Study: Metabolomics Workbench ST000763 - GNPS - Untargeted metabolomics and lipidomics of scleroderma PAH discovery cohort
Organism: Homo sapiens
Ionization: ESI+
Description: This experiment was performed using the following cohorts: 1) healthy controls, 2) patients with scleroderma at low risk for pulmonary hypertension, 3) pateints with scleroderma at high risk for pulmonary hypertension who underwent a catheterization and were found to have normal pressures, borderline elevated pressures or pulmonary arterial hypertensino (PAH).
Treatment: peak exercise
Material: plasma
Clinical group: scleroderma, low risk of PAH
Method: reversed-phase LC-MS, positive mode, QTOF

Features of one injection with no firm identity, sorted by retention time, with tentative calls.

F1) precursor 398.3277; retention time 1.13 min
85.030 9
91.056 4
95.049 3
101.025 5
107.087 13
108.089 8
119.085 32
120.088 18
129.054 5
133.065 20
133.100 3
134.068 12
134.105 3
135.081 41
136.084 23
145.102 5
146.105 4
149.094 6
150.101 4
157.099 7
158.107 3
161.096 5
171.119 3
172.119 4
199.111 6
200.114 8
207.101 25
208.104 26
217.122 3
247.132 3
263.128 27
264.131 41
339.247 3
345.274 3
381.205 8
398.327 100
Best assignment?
Best ion formula, uncertain: C23H44NO4+.

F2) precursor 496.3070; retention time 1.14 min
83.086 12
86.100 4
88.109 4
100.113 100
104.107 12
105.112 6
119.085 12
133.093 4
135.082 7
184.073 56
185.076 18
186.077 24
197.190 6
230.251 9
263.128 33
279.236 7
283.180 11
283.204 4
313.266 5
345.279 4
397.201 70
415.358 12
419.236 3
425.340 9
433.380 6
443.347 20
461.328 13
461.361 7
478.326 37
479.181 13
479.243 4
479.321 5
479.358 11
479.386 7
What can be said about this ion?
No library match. Ranked ion formulas (unconfirmed): C30H42NO5+ (score 0.15, explains 52%). By mass alone: 119.085 C9H11+, 104.107 C5H14NO+, 100.113 C6H14N+, 83.086 C6H11+.

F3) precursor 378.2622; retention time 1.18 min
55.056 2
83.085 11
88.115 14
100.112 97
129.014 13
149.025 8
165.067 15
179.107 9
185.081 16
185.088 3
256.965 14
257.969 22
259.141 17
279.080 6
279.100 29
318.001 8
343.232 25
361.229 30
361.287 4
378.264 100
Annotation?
Best ion formula, uncertain: C22H36NO4+. A better scan would help confirm this.

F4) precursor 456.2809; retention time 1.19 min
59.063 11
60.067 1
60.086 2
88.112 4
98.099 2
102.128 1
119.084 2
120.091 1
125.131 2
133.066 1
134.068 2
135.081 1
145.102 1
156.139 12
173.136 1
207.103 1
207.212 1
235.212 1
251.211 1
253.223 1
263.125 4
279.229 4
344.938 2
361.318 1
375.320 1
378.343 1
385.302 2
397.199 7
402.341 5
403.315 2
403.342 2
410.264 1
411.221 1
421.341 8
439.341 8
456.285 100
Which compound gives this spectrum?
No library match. No confident formula. By mass alone: 145.102 C11H13+, 102.128 C6H16N+, 88.112 C5H14N+.

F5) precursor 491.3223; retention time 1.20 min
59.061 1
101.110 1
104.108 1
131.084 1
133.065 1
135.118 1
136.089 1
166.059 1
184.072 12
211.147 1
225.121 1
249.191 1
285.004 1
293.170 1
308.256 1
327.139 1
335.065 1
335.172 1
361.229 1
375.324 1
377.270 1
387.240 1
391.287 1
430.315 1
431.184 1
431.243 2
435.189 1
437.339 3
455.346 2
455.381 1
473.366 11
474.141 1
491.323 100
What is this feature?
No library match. No confident formula. Precursor loses HCl to 455.346. By mass alone: 104.108 C5H14NO+, 59.061 C2H7N2+.

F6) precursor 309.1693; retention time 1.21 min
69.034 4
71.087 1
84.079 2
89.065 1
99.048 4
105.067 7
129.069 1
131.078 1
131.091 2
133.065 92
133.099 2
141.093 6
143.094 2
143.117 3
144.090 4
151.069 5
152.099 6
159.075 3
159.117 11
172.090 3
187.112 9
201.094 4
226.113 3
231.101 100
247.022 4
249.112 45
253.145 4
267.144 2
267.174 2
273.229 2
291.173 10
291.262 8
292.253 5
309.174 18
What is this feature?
Likely formula C17H24O5 ([M+H]+, ion C17H25O5+).
Peak formulas, by exact mass: 253.145 C14H21O4+ (C3H4O lost); 249.112 C14H17O4+ (C3H8O lost); 231.101 C14H15O3+ (C3H10O2 lost); 187.112 C13H15O+ (C4H10O4 lost); 159.117 C12H15+ (C5H10O5 lost); 133.065 C9H9O+ (C8H16O4 lost)

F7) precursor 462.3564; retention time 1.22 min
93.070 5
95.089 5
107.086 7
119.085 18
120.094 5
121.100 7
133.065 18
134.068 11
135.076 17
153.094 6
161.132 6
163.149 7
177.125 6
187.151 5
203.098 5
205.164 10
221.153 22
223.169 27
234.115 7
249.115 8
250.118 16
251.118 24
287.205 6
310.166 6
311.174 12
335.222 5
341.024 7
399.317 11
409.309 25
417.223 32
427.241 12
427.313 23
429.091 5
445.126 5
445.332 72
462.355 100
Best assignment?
Best ion formula, uncertain: C28H48NO4+. A better scan would help confirm this.

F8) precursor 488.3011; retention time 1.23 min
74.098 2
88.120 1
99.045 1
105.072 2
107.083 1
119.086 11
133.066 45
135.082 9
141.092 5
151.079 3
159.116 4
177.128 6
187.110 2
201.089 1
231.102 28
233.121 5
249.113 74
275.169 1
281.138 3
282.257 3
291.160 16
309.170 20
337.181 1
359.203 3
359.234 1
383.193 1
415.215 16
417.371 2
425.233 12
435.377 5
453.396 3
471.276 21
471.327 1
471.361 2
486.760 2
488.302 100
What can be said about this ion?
Best ion formula, uncertain: C28H42NO6+.
Peak formulas, by exact mass: 488.302 C28H42NO6+ (precursor); 471.276 C28H39O6+ (NH3 lost); 425.233 C26H33O5+ (C2H9NO lost); 309.170 C17H25O5+ (C11H17NO lost); 291.160 C17H23O4+ (C11H19NO2 lost); 281.138 C15H21O5+; 249.113 C14H17O4+; 231.102 C14H15O3+; 177.128 C12H17O+; 141.092 C8H13O2+; 133.066 C9H9O+; 119.086 C9H11+

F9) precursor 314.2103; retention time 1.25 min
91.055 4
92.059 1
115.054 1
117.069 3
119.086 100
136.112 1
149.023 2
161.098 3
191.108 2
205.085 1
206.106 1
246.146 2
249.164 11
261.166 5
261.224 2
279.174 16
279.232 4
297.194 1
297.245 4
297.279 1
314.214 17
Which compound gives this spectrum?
Likely formula C20H24O2 ([M+NH4]+, ion C20H28NO2+).
Peak formulas, by exact mass: 314.214 C20H28NO2+ (precursor); 279.174 C20H23O+ (H2O + NH3 lost); 249.164 C19H21+ (CH7NO2 lost); 119.086 C9H11+ (C11H17NO2 lost); 91.055 C7H7+

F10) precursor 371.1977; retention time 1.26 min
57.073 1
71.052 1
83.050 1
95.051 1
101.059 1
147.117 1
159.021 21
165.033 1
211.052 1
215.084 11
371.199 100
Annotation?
Reads as metal adduct ion.

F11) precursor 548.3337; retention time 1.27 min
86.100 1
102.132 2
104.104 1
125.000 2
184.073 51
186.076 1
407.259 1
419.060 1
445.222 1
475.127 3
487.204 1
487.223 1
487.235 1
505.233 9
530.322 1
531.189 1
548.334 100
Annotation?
Likely formula C27H50NO8P ([M+H]+, ion C27H51NO8P+).
Peak formulas, by exact mass: 548.334 C27H51NO8P+ (precursor); 184.073 C5H15NO4P+

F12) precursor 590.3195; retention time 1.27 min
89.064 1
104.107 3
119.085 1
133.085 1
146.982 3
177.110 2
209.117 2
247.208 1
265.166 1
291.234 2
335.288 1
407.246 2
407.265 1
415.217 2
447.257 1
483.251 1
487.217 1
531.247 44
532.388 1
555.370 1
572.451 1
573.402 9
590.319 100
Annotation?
Likely the lipid LPC 22:6 (C30H50NO7P, [M+Na]+).
Peak formulas, by exact mass: 590.319 C30H50NNaO7P+ (precursor); 531.247 C27H41NaO7P+ (C3H9N lost); 146.982 C2H5NaO4P+; 104.107 C5H14NO+

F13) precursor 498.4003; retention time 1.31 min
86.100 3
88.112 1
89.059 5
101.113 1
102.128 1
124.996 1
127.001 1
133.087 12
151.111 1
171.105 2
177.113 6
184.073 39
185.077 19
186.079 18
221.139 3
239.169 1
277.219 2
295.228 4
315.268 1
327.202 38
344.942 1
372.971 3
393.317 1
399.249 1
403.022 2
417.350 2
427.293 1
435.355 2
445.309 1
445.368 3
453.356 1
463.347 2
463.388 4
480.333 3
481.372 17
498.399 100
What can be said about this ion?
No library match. No confident formula. Precursor loses NH3 to 481.372. By mass alone: 133.087 C6H13O3+. Possible markers: 133.087 (polyethylene glycol unit).

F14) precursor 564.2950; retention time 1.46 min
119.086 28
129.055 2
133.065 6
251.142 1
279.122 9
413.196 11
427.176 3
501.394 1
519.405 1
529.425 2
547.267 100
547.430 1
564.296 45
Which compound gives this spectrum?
Best ion formula, uncertain: C33H42NO7+.
Peak formulas, by exact mass: 564.296 C33H42NO7+ (precursor); 547.267 C33H39O7+ (NH3 lost); 413.196 C24H29O6+ (C9H13NO lost); 279.122 C15H19O5+; 133.065 C9H9O+; 119.086 C9H11+

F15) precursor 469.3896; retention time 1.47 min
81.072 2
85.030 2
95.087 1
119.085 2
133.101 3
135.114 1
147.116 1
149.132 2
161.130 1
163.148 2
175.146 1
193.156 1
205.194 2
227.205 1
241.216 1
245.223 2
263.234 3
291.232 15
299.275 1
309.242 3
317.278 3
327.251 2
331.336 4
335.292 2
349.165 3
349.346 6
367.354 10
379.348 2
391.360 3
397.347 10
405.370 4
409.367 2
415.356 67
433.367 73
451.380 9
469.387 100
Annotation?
Likely formula C28H52O5 ([M+H]+, ion C28H53O5+).
Peak formulas, by exact mass: 469.387 C28H53O5+ (precursor); 451.380 C28H51O4+ (H2O lost); 433.367 C28H49O3+ (2 H2O lost); 415.356 C28H47O2+ (3 H2O lost); 397.347 C28H45O+ (H8O4 lost); 349.346 C24H45O+ (C4H8O4 lost); 331.336 C24H43+ (C4H10O5 lost); 309.242 C19H33O3+ (C9H20O2 lost)

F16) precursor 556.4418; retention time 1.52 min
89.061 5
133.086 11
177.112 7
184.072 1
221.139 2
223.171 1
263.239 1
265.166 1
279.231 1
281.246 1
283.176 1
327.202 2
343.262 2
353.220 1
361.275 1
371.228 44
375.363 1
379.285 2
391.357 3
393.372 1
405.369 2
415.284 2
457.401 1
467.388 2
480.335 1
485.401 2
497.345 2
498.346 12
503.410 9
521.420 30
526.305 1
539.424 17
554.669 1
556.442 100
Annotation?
[M+NH4]+ of C28H58O9; a weak lead is Octaethylene glycol monododecyl ether, CCCCCCCCCCCCOCCOCCOCCOCCOCCOCCOCCOCCO or something close to it.
